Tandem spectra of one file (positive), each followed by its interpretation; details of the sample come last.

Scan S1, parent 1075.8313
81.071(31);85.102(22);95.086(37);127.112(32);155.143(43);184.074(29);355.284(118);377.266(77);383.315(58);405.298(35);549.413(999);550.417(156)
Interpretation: Peaks explained: 377.266 C21H38NaO4+, 155.143 C10H19O+. Ion formula C62H116NaO12+; adduct and structure open. Some main peaks are unassigned, so the spectrum may be mixed. It comes off at 742 s.

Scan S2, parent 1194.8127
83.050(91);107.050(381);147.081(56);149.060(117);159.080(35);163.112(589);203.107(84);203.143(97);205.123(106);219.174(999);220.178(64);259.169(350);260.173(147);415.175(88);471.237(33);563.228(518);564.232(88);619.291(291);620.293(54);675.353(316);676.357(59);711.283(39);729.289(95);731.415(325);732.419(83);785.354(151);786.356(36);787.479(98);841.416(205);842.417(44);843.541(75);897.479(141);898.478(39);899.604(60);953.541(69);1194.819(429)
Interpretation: [M+NH4]+ of C73H108O12, probably Antioxidant 1010, CC(C)(C)c1cc(CCC(=O)OCC(COC(=O)CCc2cc(C(C)(C)C)c(O)c(C(C)(C)C)c2)(COC(=O)CCc2cc(C(C)(C)C)c(O)c(C(C)(C)C)c2)COC(=O)CCc2cc(C(C)(C)C)c(O)c(C(C)(C)C)c2)cc(C(C)(C)C)c1O. Confidence 0.83. It comes off at 742 s.
Candidates for C73H108O12 [M+NH4]+, with the chance of each: Antioxidant 1010, CC(C)(C)c1cc(CCC(=O)OCC(COC(=O)CCc2cc(C(C)(C)C)c(O)c(C(C)(C)C)c2)(COC(=O)CCc2cc(C(C)(C)C)c(O)c(C(C)(C)C)c2)COC(=O)CCc2cc(C(C)(C)C)c(O)c(C(C)(C)C)c2)cc(C(C)(C)C)c1O: 0.83 | other: 0.17

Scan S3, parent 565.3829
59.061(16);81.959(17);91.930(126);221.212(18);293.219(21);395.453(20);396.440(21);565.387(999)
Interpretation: Best ion formula, uncertain: C31H58KO6+. This ion alone may not settle the call. It comes off at 742 s.

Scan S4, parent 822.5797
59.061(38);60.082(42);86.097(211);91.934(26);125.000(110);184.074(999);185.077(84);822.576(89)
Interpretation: Best ion formula, uncertain: C47H83NO8P+. It comes off at 744 s.

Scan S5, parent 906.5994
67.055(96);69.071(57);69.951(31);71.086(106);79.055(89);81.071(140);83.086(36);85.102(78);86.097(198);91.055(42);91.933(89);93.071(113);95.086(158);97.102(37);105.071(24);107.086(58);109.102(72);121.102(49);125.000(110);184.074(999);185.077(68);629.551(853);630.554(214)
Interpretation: Best ion formula, uncertain: C47H89NO13P+. Confidence 0.58. It comes off at 748 s.

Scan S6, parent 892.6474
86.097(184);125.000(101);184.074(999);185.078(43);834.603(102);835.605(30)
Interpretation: Best ion formula, uncertain: C51H91NO9P+. It comes off at 749 s.

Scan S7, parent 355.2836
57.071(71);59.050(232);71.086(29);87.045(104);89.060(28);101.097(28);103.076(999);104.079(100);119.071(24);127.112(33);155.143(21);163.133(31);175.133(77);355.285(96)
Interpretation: Best ion formula, uncertain: C21H39O4+. This scan alone may not settle the call. Confidence 0.88. It comes off at 750 s.

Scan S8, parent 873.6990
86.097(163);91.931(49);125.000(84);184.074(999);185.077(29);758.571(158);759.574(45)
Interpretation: Best ion formula, uncertain: C49H98N2O8P+. It comes off at 754 s.

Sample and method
Sample origin: Homo sapiens
Acquired on: Q-Exactive
Preparation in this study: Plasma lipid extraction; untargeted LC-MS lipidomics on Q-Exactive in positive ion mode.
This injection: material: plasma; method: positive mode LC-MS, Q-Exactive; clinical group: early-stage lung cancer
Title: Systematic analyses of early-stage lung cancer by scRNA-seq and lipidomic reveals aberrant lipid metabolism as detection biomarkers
